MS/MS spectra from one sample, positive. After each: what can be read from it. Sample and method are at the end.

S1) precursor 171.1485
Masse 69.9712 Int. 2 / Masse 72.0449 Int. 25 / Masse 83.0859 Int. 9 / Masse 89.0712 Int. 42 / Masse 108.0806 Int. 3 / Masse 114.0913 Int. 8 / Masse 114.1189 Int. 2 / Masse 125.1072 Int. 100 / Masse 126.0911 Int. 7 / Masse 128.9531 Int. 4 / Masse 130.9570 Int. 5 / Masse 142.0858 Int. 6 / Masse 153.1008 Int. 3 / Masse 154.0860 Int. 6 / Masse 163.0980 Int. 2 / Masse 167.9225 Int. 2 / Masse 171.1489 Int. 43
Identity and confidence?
C9H19N2O+; most likely C9H18N2O as [M+H]+. No structure assigned. The spectrum may be mixed. Elutes at 1569 s. Collision energy 35.
Assigned peaks: m/z 72.0449 C3H6NO+ loss of C6H13N; m/z 83.0859 C6H11+ loss of C3H8N2O; m/z 89.0712 C3H9N2O+ loss of C6H10; m/z 114.0913 C6H12NO+ loss of C3H7N; m/z 125.1072 C7H13N2+ loss of C2H6O; m/z 126.0911 C7H12NO+ loss of C2H7N; m/z 171.1489 C9H19N2O+ precursor

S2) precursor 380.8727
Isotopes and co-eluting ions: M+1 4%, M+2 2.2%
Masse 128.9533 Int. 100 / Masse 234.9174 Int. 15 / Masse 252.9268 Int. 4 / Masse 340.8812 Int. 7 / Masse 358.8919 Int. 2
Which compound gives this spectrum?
Likely inorganic or metal-containing ion. Elutes at 1572 s. Collision energy 35.

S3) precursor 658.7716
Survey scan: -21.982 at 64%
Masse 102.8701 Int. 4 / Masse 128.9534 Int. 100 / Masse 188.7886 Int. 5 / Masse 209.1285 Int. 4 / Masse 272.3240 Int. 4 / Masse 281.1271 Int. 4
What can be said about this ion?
Likely inorganic or metal-containing ion. Elutes at 1573 s. Collision energy 35.

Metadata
Organism: Mus musculus
Instrument: Thermo Q Exactive Orbitrap
Study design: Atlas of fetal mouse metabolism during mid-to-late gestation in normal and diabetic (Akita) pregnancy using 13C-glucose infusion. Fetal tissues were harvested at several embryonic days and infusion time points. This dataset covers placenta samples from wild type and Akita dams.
Method: HILIC, polarity switching, 13C-glucose tracing
Genotype: wild type
Material: placenta
This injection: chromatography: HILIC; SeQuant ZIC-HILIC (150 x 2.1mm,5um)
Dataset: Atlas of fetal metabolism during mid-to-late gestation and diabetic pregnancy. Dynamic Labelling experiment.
